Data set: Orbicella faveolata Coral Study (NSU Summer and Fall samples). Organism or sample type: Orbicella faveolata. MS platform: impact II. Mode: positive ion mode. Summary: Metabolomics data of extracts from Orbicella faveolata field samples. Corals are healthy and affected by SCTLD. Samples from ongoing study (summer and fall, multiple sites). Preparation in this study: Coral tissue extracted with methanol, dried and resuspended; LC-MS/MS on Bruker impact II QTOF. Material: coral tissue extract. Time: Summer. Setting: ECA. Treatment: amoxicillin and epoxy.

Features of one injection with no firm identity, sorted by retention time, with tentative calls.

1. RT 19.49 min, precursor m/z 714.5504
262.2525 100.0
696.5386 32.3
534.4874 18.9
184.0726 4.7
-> Probably HexCer 34:2;O3, C40H75NO9, as [M+H]+.
Fragment ions: 262.2525 C18H32N+; 534.4874 C34H64NO3+; 696.5386 C40H74NO8+ (H2O lost)

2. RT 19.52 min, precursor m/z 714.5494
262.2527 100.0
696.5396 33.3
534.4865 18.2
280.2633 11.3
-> Probably HexCer 34:2;O3, C40H75NO9, as [M+H]+.
Fragment ions: 262.2527 C18H32N+; 280.2633 C18H34NO+; 534.4865 C34H64NO3+; 696.5396 C40H74NO8+ (H2O lost)

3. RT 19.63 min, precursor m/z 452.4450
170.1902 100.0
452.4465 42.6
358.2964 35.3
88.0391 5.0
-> Tentative composition C29H58NO2+.
Fragment ions: 88.0391 C3H6NO2+; 170.1902 C11H24N+; 452.4465 precursor

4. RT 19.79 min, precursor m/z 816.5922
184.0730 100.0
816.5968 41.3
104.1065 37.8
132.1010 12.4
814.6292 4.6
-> Tentative composition C48H83NO7P+. This scan alone may not settle the call.
Fragment ions: 104.1065 C5H14NO+; 132.1010 C6H14NO2+; 184.0730 C5H15NO4P+; 816.5968 precursor

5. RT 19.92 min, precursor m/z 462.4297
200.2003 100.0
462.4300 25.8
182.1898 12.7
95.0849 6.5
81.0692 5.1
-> C28H57NNaO2+; most likely C28H57NO2 as [M+Na]+. No structure assigned. Another ion of the same compound would help confirm this.
Fragment ions: 81.0692 C6H9+; 95.0849 C7H11+; 182.1898 C12H24N+; 200.2003 C12H26NO+; 462.4300 precursor

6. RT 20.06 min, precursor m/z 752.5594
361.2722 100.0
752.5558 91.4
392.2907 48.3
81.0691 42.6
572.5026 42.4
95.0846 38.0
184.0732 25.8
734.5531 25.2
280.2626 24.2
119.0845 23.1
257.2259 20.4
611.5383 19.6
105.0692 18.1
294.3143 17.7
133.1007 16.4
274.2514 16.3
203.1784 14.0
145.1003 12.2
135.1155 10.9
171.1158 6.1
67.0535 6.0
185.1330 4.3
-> Tentative composition C43H79NO7P+. Class: Glycerophospholipids.
Fragment ions: 67.0535 C5H7+; 81.0691 C6H9+; 95.0846 C7H11+; 105.0692 C8H9+; 119.0845 C9H11+; 133.1007 C10H13+; 135.1155 C10H15+; 145.1003 C11H13+; 171.1158 C13H15+; 184.0732 C5H15NO4P+; 203.1784 C15H23+; 257.2259 C19H29+; 274.2514 C19H32N+; 280.2626 C18H34NO+; 294.3143 C20H40N+; 361.2722 C23H37O3+; 392.2907 C20H43NO4P+; 572.5026 C37H66NO3+; 611.5383 C41H71O3+; 752.5558 precursor

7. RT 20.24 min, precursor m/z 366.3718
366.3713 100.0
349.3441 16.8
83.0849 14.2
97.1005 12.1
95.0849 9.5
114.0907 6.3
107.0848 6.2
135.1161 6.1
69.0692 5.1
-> A weak lead: FA 24:1 amide, C24H47NO, [M+H]+.
Fragment ions: 69.0692 C5H9+; 83.0849 C6H11+; 95.0849 C7H11+; 97.1005 C7H13+; 107.0848 C8H11+; 114.0907 C6H12NO+; 135.1161 C10H15+; 349.3441 C24H45O+ (NH3 lost); 366.3713 precursor

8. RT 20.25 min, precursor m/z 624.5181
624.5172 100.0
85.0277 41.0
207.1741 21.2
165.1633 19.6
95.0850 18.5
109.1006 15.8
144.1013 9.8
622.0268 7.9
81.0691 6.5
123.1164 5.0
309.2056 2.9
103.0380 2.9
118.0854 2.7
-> Candidate ion formulas, none certain: C37H70NO6+ (score 0.89, explains 93%). Under C37H70NO6+: main product ions: 309.2056 C18H29O4+, 207.1741 C14H23O+, 165.1633 C12H21+, 123.1164 C9H15+, 109.1006 C8H13+, 103.0380 C4H7O3+, 95.0850 C7H11+, 85.0277 C4H5O2+, 81.0691 C6H9+.

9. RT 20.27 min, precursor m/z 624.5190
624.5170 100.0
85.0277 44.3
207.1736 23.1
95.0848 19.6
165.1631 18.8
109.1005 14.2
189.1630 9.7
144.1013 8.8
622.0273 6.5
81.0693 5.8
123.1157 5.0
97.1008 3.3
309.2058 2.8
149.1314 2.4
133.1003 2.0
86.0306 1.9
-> Candidate ion formulas, none certain: C37H70NO6+ (score 0.88, explains 92%). Under C37H70NO6+: fragment formulas: 309.2058 C18H29O4+, 207.1736 C14H23O+, 189.1630 C14H21+, 165.1631 C12H21+, 149.1314 C11H17+, 133.1003 C10H13+, 123.1157 C9H15+, 109.1005 C8H13+, 97.1008 C7H13+, 95.0848 C7H11+, 85.0277 C4H5O2+, 81.0693 C6H9+.

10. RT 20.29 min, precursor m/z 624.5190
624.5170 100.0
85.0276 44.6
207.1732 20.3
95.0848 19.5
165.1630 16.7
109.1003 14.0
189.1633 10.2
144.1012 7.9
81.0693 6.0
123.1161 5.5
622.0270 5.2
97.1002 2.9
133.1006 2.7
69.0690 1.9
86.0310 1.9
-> Candidate ion formulas, none certain: C37H70NO6+ (score 0.88, explains 92%). Under C37H70NO6+: fragments: 207.1732 C14H23O+, 189.1633 C14H21+, 165.1630 C12H21+, 133.1006 C10H13+, 123.1161 C9H15+, 109.1003 C8H13+, 97.1002 C7H13+, 95.0848 C7H11+, 85.0276 C4H5O2+, 81.0693 C6H9+, 69.0690 C5H9+.

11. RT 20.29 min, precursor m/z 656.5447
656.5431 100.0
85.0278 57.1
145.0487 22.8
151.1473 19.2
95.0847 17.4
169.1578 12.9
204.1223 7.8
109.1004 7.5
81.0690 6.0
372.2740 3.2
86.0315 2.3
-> By mass alone: 151.1473 C11H19+, 109.1004 C8H13+, 95.0847 C7H11+, 85.0278 C4H5O2+, 81.0690 C6H9+.

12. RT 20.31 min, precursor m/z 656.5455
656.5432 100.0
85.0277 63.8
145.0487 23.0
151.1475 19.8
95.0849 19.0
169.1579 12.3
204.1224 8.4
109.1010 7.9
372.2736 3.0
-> By mass alone: 151.1475 C11H19+, 109.1010 C8H13+, 95.0849 C7H11+, 85.0277 C4H5O2+.

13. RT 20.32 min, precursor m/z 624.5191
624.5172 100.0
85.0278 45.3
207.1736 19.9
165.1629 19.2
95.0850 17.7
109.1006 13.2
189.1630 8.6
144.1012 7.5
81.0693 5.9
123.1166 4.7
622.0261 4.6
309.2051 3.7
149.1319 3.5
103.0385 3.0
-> Candidate ion formulas, none certain: C37H70NO6+ (score 0.88, explains 92%). Under C37H70NO6+: fragment formulas: 309.2051 C18H29O4+, 207.1736 C14H23O+, 189.1630 C14H21+, 165.1629 C12H21+, 149.1319 C11H17+, 123.1166 C9H15+, 109.1006 C8H13+, 103.0385 C4H7O3+, 95.0850 C7H11+, 85.0278 C4H5O2+, 81.0693 C6H9+.

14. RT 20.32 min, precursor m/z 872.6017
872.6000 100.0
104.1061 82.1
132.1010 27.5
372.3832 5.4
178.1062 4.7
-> Tentative composition C54H82NO8+.
Fragment ions: 104.1061 C5H14NO+; 132.1010 C6H14NO2+; 178.1062 C7H16NO4+; 372.3832 C23H50NO2+; 872.6000 precursor

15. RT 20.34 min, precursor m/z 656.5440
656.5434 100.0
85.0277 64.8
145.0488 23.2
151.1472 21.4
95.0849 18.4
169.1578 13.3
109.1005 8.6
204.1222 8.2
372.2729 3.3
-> By mass alone: 151.1472 C11H19+, 109.1005 C8H13+, 95.0849 C7H11+, 85.0277 C4H5O2+.

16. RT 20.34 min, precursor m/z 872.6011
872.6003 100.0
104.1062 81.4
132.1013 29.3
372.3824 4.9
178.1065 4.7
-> Tentative composition C54H82NO8+.
Fragment ions: 104.1062 C5H14NO+; 132.1013 C6H14NO2+; 178.1065 C7H16NO4+; 372.3824 C23H50NO2+; 872.6003 precursor
